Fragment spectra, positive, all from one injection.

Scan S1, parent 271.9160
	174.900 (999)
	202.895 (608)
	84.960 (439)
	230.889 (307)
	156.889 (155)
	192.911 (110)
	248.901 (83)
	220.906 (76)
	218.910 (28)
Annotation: Reads as inorganic or metal-containing ion. Retention 1.0 min.

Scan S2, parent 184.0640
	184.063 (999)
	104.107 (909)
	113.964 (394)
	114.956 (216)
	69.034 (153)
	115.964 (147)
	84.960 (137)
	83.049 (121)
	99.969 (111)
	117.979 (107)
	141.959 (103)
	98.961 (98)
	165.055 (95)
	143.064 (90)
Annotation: Tentatively choline sulfate, C[N+](C)(C)CCOS(=O)(=O)[O-] (C5H13NO4S, [M+H]+). Retention 1.5 min.

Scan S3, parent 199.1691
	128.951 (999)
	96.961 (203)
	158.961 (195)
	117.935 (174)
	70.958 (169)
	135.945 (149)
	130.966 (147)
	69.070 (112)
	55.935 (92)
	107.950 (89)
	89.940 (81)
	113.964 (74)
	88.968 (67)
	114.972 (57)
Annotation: Ion formula probably C12H23O2+. Some main peaks are unassigned, so the spectrum may be mixed. Retention 0.8 min.

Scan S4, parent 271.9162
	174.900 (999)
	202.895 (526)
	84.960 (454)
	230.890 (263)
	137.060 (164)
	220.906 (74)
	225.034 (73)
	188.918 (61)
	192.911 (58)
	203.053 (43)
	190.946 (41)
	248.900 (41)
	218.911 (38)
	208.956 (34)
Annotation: Reads as inorganic or metal-containing ion. Retention 1.2 min.

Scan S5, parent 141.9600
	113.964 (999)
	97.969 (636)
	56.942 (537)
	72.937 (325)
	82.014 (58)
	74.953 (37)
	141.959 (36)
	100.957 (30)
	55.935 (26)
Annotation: Reads as inorganic or metal-containing ion. Retention 0.8 min.

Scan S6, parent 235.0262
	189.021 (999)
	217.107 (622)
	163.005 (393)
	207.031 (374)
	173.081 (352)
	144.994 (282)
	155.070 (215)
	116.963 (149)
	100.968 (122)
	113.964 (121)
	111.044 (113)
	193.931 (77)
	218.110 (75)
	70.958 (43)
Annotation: Probably not a sample metabolite as such: iron adduct ion, FeC7H15O5+. This scan alone may not settle the call. Retention 0.8 min.

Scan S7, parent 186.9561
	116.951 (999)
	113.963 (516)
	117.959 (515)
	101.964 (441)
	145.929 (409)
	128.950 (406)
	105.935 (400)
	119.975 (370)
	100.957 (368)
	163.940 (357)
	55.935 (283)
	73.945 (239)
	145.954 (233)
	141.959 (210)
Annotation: Reads as inorganic or metal-containing ion. Retention 0.8 min.

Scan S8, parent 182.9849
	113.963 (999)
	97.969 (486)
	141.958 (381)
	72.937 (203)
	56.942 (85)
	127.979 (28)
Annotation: Reads as inorganic or metal-containing ion. Retention 0.9 min.

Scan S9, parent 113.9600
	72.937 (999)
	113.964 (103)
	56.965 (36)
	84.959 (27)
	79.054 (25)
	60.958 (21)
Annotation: Reads as inorganic or metal-containing ion. Retention 0.8 min.

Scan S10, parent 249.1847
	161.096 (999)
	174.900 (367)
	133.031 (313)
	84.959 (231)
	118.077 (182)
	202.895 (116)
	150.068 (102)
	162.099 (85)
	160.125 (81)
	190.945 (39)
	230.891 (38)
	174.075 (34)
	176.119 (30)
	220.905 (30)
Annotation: Ion C16H25O2+, likely [M+H]+ of C16H24O2; structure open. Retention 1.2 min.

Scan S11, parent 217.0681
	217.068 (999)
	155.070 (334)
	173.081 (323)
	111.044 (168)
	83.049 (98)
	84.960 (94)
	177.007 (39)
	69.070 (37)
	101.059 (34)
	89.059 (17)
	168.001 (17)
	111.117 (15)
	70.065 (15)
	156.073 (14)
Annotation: Ion formula C7H14NaO6+; adduct and structure open. This ion alone may not settle the call. Retention 1.2 min.

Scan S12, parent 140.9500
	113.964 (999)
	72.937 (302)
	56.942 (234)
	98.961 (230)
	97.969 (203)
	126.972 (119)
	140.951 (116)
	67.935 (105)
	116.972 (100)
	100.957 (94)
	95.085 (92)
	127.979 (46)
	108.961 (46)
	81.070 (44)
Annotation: Reads as inorganic or metal-containing ion. Retention 0.8 min.

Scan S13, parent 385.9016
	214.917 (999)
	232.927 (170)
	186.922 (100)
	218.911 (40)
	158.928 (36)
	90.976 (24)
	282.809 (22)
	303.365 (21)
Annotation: Reads as inorganic or metal-containing ion. Retention 1.1 min.

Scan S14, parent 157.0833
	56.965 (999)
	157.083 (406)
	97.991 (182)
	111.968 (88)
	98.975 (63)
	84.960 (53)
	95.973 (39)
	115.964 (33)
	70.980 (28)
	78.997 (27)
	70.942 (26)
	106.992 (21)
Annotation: Ion formula C6H14NaO3+; adduct and structure open. This ion alone may not settle the call. Some main peaks are unassigned, so the spectrum may be mixed. Retention 1.0 min.

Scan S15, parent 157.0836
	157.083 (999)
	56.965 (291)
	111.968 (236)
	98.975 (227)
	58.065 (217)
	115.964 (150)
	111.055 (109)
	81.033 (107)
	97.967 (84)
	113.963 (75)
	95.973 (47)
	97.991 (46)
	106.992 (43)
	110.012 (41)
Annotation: Ion formula probably C6H14NaO3+. This scan alone may not settle the call. Some main peaks are unassigned, so the spectrum may be mixed. Retention 1.2 min.

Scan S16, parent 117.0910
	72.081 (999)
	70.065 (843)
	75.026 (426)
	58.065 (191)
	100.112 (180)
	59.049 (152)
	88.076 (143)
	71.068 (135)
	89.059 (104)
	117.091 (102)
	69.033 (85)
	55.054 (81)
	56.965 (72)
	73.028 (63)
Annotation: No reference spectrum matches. No formula scored well. Mass differences fit C2H4 to 89.059. Fragments with one fitting formula: 72.081 C4H10N+, 70.065 C4H8N+, 58.065 C3H8N+. Possible markers: 70.065 (proline immonium). Retention 1.4 min.

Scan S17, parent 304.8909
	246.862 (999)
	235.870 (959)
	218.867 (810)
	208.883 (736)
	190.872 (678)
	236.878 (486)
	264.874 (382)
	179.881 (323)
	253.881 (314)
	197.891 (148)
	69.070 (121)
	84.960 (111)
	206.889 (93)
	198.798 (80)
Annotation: Reads as inorganic or metal-containing ion. Retention 0.8 min.

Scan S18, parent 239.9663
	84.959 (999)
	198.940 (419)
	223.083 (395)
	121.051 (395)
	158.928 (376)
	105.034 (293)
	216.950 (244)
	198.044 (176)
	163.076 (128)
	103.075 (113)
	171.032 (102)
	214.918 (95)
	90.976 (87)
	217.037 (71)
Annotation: Reads as inorganic or metal-containing ion. Retention 1.1 min.

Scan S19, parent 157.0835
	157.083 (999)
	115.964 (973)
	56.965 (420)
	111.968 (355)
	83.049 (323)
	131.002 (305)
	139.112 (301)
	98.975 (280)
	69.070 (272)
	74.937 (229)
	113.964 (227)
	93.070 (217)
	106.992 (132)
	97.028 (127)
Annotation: Ion formula probably C6H14NaO3+. This scan alone may not settle the call. Some main peaks are unassigned, so the spectrum may be mixed. Retention 1.4 min.

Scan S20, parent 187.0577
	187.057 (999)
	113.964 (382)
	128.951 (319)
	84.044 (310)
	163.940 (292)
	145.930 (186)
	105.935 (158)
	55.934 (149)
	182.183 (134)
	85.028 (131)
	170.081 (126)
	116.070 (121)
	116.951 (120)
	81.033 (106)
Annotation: Ion formula probably C6H12NaO5+. This ion alone may not settle the call. Some main peaks are unassigned, so the spectrum may be mixed. Retention 1.2 min.

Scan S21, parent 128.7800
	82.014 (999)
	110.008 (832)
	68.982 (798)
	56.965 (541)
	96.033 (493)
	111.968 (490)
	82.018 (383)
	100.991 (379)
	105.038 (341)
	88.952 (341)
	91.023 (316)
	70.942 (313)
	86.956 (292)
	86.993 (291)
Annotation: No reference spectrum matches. No formula scored well. Retention 0.9 min.

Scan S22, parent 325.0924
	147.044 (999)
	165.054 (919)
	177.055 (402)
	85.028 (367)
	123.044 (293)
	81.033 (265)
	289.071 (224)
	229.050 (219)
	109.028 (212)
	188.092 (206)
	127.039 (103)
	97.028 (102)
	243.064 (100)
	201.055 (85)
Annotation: Ion C15H17O8+, likely [M+H]+ of C15H16O8; structure open. Retention 1.4 min.

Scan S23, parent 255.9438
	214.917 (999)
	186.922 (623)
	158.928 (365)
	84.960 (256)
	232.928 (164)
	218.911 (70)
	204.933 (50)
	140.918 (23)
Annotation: Reads as inorganic or metal-containing ion. Retention 1.0 min.

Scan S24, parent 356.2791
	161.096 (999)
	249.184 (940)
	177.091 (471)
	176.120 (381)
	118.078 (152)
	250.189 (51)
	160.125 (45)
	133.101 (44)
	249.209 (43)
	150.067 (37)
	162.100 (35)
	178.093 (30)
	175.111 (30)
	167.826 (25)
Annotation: Tentatively 1,4-bis(2-tert-butylperoxypropan-2-yl)benzene, CC(C)(C)OOC(C)(C)c1ccc(C(C)(C)OOC(C)(C)C)cc1 (C20H34O4, [M+NH4]+). Retention 0.8 min.
Structure candidates for C20H34O4 [M+NH4]+, most likely first: 1,4-bis(2-tert-butylperoxypropan-2-yl)benzene, CC(C)(C)OOC(C)(C)c1ccc(C(C)(C)OOC(C)(C)C)cc1 0.57; none of these 0.43

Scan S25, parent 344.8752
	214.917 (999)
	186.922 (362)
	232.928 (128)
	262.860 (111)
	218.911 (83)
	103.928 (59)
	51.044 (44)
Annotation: Reads as inorganic or metal-containing ion. Retention 1.1 min.

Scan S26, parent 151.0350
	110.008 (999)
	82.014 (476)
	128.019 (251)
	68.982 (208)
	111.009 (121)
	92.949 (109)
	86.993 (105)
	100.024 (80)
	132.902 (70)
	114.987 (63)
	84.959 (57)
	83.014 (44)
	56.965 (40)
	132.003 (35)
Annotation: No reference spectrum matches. Formula candidates: C3H7N2O5+ (score 0.08, explains 30%). Retention 1.0 min.

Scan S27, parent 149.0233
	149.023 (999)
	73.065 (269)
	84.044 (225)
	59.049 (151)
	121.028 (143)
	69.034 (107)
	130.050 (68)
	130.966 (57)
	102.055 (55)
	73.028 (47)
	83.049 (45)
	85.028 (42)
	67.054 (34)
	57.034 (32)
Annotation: Ion formula probably C8H5O3+. This scan alone may not settle the call. Retention 1.4 min.

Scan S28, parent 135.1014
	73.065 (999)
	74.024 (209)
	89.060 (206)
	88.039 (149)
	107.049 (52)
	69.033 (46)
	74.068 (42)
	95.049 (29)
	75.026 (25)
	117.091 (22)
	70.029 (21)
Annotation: [M+H]+ of C6H14O3, probably 2-(2-Ethoxyethoxy)ethanol, CCOCCOCCO. Retention 1.3 min.
Structure candidates for C6H14O3 [M+H]+, most likely first: 2-(2-Ethoxyethoxy)ethanol, CCOCCOCCO 0.81; none of these 0.19

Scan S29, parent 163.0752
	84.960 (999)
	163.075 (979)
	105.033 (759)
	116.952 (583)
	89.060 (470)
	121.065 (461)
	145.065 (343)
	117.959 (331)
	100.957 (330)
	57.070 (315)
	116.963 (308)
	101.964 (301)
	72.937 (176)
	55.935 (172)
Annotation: Main product ions: 145.065 C10H9O+, 121.065 C8H9O+, 105.033 C7H5O+. Ion C10H11O2+, likely [M+H]+ of C10H10O2; structure open. Some main peaks are unassigned, so the spectrum may be mixed. Retention 0.8 min.

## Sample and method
Listed for the study as a whole: Bacteria, Fungi
Acquired on: Q Exactive Plus
Preparation in this study: Wood shavings (20 mg) extracted in 50/50 methanol/water overnight; swabs extracted in ethanol; dried and reconstituted in 5% acetonitrile/water with 0.1% formic acid; reverse phase LC-MS/MS on Q Exactive Plus.
Method: reverse phase LC-MS/MS, Q Exactive Plus
Extract: 50% methanol soak
Material: wood shavings extract
Title: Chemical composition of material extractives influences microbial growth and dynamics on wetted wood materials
Keywords: metabolomics, built environment, wood
